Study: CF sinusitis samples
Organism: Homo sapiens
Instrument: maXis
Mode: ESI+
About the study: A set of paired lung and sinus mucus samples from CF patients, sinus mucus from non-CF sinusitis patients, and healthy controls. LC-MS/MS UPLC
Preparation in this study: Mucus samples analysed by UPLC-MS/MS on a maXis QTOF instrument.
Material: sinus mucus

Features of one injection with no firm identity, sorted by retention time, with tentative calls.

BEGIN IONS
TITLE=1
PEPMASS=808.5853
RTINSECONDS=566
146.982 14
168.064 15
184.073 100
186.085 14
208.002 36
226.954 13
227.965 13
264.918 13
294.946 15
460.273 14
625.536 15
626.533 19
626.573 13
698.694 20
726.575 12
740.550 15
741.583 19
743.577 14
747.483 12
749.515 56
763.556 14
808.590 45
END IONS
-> Tentative composition C44H84NNaO8P+. Another ion of the same compound would help confirm this.

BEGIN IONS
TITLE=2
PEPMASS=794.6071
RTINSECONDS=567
146.986 9
158.966 18
184.074 100 C5H15NO4P+
185.074 15
187.085 9
226.954 8
478.925 9
511.351 12
589.561 13
603.549 8 C36H76O4P+
605.546 11
606.553 17
686.783 9
725.560 8
733.504 13
734.512 13
734.558 10
735.535 28 C43H76O7P+
736.540 16 C43H77O7P+•
737.549 11 C43H78O7P+
792.585 23
794.609 48 precursor
END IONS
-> Tentatively the lipid PC O-38:5 (C46H84NO7P, [M+H]+). This scan alone may not settle the call.

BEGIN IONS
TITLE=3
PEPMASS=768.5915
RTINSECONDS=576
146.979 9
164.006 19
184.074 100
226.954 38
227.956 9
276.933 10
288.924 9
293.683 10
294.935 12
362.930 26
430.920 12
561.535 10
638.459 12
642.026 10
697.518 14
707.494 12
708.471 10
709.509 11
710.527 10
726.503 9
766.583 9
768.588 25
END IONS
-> Tentative composition C44H83NO7P+. This scan alone may not settle the call.

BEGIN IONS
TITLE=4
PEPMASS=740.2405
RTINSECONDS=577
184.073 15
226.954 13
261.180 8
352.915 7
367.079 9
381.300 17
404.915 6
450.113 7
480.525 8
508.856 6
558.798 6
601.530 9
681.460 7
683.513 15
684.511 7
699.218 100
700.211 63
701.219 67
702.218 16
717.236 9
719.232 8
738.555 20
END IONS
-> Ranked ion formulas (unconfirmed): C24H48NNaO21P+ (60% of fragment height). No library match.

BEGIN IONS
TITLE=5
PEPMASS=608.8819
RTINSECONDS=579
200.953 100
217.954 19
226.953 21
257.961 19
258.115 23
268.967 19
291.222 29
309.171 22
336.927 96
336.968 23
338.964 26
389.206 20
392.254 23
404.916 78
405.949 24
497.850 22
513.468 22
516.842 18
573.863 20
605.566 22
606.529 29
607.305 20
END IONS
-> Reads as inorganic or metal-containing ion.

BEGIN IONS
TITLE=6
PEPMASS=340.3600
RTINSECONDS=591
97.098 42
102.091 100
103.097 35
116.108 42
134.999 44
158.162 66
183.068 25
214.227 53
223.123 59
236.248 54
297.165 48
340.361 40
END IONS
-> Tentative composition C22H46NO+.

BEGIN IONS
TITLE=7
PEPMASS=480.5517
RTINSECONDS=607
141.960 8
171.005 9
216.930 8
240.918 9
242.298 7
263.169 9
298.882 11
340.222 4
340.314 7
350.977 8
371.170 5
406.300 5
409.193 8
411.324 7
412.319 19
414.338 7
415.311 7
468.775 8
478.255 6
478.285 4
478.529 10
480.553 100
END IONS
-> Tentative composition C33H70N+. This scan alone may not settle the call.

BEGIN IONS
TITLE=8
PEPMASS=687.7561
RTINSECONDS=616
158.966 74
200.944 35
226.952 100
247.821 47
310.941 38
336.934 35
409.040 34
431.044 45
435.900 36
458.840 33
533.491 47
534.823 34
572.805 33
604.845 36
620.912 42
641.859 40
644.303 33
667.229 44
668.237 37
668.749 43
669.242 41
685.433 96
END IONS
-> Reads as inorganic or metal-containing ion.

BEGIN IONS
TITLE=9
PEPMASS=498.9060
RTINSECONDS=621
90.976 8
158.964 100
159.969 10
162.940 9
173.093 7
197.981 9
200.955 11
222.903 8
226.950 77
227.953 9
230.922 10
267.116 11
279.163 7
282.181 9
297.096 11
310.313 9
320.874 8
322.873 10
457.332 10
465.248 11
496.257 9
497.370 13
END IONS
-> Reads as inorganic or metal-containing ion. This scan alone may not settle the call.

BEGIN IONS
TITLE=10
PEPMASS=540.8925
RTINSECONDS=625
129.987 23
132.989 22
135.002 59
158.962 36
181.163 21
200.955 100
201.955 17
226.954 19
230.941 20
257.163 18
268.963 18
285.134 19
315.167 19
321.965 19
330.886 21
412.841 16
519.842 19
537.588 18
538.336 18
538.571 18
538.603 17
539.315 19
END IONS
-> Reads as inorganic or metal-containing ion.

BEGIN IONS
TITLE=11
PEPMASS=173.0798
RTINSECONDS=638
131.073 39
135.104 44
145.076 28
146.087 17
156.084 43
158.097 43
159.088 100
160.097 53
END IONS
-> No confident formula. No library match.

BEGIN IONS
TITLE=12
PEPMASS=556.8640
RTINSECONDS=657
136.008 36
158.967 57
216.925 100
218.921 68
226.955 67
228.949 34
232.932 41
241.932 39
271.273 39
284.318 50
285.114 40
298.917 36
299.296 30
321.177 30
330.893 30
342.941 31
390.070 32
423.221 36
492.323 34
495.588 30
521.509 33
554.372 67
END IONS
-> Reads as inorganic or metal-containing ion.

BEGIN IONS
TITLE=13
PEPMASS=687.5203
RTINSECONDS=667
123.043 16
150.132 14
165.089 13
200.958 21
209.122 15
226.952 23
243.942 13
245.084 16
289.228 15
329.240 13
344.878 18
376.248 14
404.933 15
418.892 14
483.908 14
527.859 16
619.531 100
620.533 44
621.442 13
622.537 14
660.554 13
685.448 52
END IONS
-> Reads as inorganic or metal-containing ion.

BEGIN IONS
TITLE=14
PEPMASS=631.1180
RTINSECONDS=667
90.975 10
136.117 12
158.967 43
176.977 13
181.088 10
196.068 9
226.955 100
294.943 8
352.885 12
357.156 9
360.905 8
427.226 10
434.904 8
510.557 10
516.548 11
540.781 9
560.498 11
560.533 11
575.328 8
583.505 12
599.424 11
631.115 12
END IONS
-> Reads as inorganic or metal-containing ion.

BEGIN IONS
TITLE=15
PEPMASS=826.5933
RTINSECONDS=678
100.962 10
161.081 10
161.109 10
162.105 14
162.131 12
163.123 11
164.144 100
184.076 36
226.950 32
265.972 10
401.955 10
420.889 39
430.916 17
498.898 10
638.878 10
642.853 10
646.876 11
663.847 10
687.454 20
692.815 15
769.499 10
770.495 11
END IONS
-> No confident formula. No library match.

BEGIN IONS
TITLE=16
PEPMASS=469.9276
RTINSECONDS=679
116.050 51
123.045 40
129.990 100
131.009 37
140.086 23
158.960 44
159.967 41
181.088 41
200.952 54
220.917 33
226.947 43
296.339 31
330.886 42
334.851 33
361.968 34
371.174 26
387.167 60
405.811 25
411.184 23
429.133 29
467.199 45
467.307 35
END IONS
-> No confident formula. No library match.

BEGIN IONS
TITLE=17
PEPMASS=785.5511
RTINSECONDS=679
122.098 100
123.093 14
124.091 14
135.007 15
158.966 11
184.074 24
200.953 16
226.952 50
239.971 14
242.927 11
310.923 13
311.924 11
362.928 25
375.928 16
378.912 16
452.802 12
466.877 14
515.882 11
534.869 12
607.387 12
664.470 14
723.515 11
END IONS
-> Tentative composition C42H78N2O9P+. Some main peaks are unassigned, so the spectrum may be mixed.

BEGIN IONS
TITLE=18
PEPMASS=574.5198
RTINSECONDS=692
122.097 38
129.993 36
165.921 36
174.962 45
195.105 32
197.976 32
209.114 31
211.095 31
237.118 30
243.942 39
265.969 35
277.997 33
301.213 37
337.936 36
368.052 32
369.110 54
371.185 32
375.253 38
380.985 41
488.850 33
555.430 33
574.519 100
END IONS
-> No confident formula. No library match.

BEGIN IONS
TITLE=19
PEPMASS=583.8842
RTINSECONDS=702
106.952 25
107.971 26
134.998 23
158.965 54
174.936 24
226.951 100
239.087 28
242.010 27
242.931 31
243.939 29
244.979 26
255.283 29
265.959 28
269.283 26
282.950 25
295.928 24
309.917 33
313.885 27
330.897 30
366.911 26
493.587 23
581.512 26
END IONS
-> Reads as inorganic or metal-containing ion.

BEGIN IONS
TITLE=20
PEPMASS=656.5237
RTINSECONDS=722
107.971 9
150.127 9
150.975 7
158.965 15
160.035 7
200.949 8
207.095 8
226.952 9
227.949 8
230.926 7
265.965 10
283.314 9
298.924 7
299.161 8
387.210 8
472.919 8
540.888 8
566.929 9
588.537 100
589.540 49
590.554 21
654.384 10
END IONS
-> Reads as inorganic or metal-containing ion.

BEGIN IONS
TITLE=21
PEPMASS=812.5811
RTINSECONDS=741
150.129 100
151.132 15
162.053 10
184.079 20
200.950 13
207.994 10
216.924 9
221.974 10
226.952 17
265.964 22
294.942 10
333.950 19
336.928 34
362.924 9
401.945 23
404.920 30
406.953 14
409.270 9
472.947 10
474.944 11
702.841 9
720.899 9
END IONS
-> No confident formula. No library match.

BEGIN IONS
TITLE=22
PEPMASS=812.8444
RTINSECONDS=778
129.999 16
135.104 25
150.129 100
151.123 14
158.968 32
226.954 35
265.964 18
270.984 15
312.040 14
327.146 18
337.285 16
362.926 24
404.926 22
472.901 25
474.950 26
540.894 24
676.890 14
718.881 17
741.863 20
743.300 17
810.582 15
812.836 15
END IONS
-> No confident formula. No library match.
